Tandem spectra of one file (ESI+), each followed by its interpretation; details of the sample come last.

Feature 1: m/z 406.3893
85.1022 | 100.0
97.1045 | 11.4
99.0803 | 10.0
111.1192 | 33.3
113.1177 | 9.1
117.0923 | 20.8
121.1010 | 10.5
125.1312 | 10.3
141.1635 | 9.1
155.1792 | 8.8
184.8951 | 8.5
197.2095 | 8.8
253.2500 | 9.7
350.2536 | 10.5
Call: Low-mass fragments fit 155.1792 C11H23+, 141.1635 C10H21+, 121.1010 C9H13+, 85.1022 C6H13+. Elutes at 8.2 min.

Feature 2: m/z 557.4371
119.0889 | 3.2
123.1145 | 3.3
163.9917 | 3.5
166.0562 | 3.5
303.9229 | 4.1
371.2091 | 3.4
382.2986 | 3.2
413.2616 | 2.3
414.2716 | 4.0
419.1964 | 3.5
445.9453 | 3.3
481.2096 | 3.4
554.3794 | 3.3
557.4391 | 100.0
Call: Ion formula probably C30H62NaO7+. Another ion of the same compound would help confirm this. Elutes at 8.3 min.

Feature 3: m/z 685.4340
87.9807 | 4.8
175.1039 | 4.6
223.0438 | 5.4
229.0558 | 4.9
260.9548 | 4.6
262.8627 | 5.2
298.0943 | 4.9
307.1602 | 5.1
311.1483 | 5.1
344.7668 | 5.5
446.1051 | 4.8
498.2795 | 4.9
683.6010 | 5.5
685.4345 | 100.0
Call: The ion is C42H63NaO4P+. Another ion of the same compound would help confirm this. Elutes at 8.3 min.

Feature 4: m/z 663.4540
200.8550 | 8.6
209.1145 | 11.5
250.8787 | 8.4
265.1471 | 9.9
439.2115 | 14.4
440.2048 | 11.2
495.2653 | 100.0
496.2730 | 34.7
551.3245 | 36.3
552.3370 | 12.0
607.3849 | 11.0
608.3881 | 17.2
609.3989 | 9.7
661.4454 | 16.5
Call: [M+H]+ of C42H63O4P; a weak lead is Tris(2,4-di-tert-butylphenyl)phosphate, CC(C)(C)c1ccc(OP(=O)(Oc2ccc(C(C)(C)C)cc2C(C)(C)C)Oc2ccc(C(C)(C)C)cc2C(C)(C)C)c(C(C)(C)C)c1 or something close to it. This scan alone may not settle the call. Elutes at 8.4 min.
Peak assignments: 495.2653 C30H40O4P+ | 496.2730 C30H41O4P+• | 552.3370 C34H49O4P+•
Ranked candidates for C42H63O4P [M+H]+: 0.40 Tris(2,4-di-tert-butylphenyl)phosphate, CC(C)(C)c1ccc(OP(=O)(Oc2ccc(C(C)(C)C)cc2C(C)(C)C)Oc2ccc(C(C)(C)C)cc2C(C)(C)C)c(C(C)(C)C)c1 | 0.05 tris(2,6-ditert-butylphenyl) phosphate, CC(C)(C)c1cccc(C(C)(C)C)c1OP(=O)(Oc1c(C(C)(C)C)cccc1C(C)(C)C)Oc1c(C(C)(C)C)cccc1C(C)(C)C | 0.55 none of these

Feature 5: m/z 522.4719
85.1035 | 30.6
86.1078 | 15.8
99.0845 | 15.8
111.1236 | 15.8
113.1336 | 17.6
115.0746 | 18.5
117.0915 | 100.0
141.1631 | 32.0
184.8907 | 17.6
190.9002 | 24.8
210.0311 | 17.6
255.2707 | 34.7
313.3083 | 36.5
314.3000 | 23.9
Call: Low-mass fragments fit 141.1631 C10H21+, 117.0915 C6H13O2+. Elutes at 8.6 min.

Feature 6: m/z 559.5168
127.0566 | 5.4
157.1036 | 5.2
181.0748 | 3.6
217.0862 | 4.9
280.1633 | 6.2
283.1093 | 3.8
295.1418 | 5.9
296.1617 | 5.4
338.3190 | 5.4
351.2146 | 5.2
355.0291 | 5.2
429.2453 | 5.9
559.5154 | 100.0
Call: The ion is C34H68N2NaO2+. Another ion of the same compound would help confirm this. Elutes at 8.6 min.

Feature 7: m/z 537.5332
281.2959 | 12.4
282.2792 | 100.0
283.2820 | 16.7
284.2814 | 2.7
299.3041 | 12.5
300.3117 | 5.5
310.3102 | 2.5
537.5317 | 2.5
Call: [M+H]+ of C34H68N2O2; a weak lead is N-[2-(hexadecanoylamino)ethyl]hexadecanamide, CCCCCCCCCCCCCCCC(=O)NCCNC(=O)CCCCCCCCCCCCCCC or something close to it. Elutes at 8.7 min.
Peak assignments: 281.2959 C18H37N2+ | 282.2792 C18H36NO+ | 299.3041 C18H39N2O+ | 537.5317 precursor
Ranked candidates for C34H68N2O2 [M+H]+: 0.67 N-[2-(hexadecanoylamino)ethyl]hexadecanamide, CCCCCCCCCCCCCCCC(=O)NCCNC(=O)CCCCCCCCCCCCCCC | 0.33 none of these

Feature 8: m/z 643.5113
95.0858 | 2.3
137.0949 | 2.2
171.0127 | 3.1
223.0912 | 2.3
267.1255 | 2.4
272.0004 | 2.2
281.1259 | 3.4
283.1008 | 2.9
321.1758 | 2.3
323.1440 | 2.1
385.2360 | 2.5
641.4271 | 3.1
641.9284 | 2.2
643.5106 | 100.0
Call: The ion is C35H72NaO8+. Another ion of the same compound would help confirm this. Elutes at 8.9 min.

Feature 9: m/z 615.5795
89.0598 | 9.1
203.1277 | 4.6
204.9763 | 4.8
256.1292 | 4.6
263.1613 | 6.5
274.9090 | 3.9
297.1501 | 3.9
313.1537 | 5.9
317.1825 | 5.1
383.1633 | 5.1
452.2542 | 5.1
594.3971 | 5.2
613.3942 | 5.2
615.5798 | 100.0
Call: The ion is C38H76N2NaO2+. Another ion of the same compound would help confirm this. Elutes at 8.9 min.

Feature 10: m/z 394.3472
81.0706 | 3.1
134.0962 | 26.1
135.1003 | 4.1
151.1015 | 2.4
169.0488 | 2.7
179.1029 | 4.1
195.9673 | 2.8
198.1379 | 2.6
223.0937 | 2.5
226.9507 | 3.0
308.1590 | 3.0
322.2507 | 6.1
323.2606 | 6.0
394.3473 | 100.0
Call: Likely DODPA, CC(C)(C)CC(C)(C)c1ccc(Nc2ccc(C(C)(C)CC(C)(C)C)cc2)cc1 (C28H43N, [M+H]+). Elutes at 8.9 min.
Peak assignments: 81.0706 C6H9+ | 134.0962 C9H12N+ | 323.2606 C23H33N+• | 394.3473 precursor
Ranked candidates for C28H43N [M+H]+: 0.71 DODPA, CC(C)(C)CC(C)(C)c1ccc(Nc2ccc(C(C)(C)CC(C)(C)C)cc2)cc1 | 0.05 CCC(C)CC(C)(C)c1ccc(Nc2ccc(C(C)(C)CC(C)(C)C)cc2)cc1 | 0.24 none of these

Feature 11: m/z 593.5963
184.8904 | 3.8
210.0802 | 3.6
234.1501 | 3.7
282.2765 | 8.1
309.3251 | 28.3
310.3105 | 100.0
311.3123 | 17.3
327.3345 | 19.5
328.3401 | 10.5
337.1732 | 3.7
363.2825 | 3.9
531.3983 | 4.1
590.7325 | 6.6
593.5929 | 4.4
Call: C38H77N2O2+; most likely C38H76N2O2 as [M+H]+. No structure assigned. This scan alone may not settle the call. Elutes at 8.9 min.
Peak assignments: 309.3251 C20H41N2+ | 310.3105 C20H40NO+ | 593.5929 precursor
Ranked candidates for C38H76N2O2 [M+H]+: 0.39 CCCCCCCCCCCCCCCCCC(=O)NCCNC(=O)CCCCCCCCCCCCCCCCC | 0.06 CC(C)CCCCCCCCCCCCCCC(=O)NCCNC(=O)CCCCCCCCCCCCCCC(C)C | 0.55 none of these

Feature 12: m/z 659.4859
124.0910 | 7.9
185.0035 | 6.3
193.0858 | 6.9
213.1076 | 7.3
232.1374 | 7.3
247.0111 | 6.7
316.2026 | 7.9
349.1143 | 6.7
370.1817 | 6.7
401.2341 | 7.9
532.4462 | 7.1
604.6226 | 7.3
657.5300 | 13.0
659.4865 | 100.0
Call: Ion formula probably C35H72KO8+. Another ion of the same compound would help confirm this. Elutes at 9.0 min.

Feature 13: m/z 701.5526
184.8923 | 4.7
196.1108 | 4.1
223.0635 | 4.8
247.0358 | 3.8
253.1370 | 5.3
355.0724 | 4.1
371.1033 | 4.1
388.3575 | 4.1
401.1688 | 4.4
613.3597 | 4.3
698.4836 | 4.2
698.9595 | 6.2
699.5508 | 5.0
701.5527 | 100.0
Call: Ion formula probably C38H78NaO9+. Another ion of the same compound would help confirm this. Elutes at 9.0 min.

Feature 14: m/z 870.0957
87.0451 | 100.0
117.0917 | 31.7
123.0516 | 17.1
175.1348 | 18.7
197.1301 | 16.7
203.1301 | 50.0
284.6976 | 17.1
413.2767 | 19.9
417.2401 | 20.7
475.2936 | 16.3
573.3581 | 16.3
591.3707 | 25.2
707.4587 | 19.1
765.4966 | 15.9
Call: Low-mass fragments fit 117.0917 C6H13O2+, 87.0451 C4H7O2+. Elutes at 9.1 min.

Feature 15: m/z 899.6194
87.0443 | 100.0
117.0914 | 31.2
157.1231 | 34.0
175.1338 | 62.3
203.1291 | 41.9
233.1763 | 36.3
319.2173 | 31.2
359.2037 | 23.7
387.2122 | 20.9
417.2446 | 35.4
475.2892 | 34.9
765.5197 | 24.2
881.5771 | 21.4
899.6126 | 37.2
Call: Low-mass fragments fit 157.1231 C9H17O2+, 117.0914 C6H13O2+, 87.0443 C4H7O2+. Elutes at 9.2 min.

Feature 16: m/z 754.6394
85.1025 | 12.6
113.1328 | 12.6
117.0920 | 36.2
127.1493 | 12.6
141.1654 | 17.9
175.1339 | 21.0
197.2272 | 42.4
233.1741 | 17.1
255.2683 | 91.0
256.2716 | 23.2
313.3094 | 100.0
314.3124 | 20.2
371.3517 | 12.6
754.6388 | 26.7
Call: Ion formula probably C41H88NO10+. The call may need more than this one scan. Elutes at 9.3 min.
Peak assignments: 113.1328 C8H17+ | 117.0920 C6H13O2+ | 175.1339 C9H19O3+ | 197.2272 C14H29+ | 233.1741 C12H25O4+ | 255.2683 C17H35O+ | 313.3094 C20H41O2+ | 371.3517 C23H47O3+ | 754.6388 precursor
Ranked candidates for C41H84O10 [M+NH4]+: 0.11 CCCCCCCCCCCCCCOCC(C)OCC(C)OCC(C)OCC(C)OCC(C)OCC(C)OCC(C)OCC(C)OCC(C)O (in silico) | 0.89 none of these

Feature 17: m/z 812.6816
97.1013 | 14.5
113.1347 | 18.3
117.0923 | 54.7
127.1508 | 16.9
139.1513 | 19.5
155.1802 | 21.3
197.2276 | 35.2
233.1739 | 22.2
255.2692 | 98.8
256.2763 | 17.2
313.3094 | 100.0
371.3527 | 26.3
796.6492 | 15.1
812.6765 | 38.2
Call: C44H94NO11+; most likely C44H90O11 as [M+NH4]+. No structure assigned. This scan alone may not settle the call. Elutes at 9.5 min.
Peak assignments: 97.1013 C7H13+ | 155.1802 C11H23+ | 197.2276 C14H29+ | 233.1739 C12H25O4+ | 255.2692 C17H35O+ | 313.3094 C20H41O2+ | 371.3527 C23H47O3+ | 796.6492 C43H90NO11+ loss of CH4 | 812.6765 precursor
Ranked candidates for C44H90O11 [M+NH4]+: 0.39 CCCCCCCCCCCCOCCOCCOCCOCCOCCOCCOCCOCCOCCOCCOCCCCCCCCCCCC | 0.61 none of these

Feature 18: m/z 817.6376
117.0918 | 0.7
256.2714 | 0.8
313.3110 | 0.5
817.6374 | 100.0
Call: C44H90NaO11+; most likely C44H90O11 as [M+Na]+. No structure assigned. Another ion of the same compound would help confirm this. Elutes at 9.5 min.
Peak assignments: 117.0918 C6H13O2+ | 313.3110 C20H41O2+ | 817.6374 precursor

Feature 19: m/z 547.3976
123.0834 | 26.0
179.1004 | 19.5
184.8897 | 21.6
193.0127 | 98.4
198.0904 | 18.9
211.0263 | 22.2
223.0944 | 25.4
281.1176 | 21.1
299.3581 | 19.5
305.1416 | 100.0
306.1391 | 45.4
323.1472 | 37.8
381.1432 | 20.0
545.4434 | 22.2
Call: Ion formula probably C33H55O6+. This scan alone may not settle the call. Much of the strong signal is not assigned to this ion. Elutes at 9.6 min.

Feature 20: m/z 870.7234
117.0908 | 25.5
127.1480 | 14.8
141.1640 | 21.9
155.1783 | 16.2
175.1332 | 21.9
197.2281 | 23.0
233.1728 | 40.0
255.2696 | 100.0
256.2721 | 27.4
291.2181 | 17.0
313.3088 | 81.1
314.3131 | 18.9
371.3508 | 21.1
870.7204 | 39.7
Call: Low-mass fragments fit 141.1640 C10H21+, 127.1480 C9H19+. Elutes at 9.7 min.

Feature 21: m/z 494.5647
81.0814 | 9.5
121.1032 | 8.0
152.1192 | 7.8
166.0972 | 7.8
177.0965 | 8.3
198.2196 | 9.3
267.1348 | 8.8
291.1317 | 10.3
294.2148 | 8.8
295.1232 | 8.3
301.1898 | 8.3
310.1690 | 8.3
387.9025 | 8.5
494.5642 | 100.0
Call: Ion formula probably C34H72N+. This scan alone may not settle the call. Elutes at 9.8 min.

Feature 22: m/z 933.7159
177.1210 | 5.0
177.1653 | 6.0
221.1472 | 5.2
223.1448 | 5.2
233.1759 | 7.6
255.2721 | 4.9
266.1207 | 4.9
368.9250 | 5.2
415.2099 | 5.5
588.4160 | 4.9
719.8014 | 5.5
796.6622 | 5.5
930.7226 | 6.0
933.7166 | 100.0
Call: Ion formula probably C50H102NaO13+. Another ion of the same compound would help confirm this. Elutes at 9.9 min.

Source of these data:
Organism: Homo sapiens
Instrument: maXis
Study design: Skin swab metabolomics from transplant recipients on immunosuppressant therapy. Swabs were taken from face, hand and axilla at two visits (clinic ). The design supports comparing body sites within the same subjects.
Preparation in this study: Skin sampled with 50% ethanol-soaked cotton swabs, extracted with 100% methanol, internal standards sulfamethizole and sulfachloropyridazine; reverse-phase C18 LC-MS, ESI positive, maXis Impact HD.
Material: axilla skin swab
Clinical group: transplant recipients, chronic illness
Side: Right
Extract: methanol 100%
Method: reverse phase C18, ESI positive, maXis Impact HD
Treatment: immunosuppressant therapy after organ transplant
Time: clinic visit
Title: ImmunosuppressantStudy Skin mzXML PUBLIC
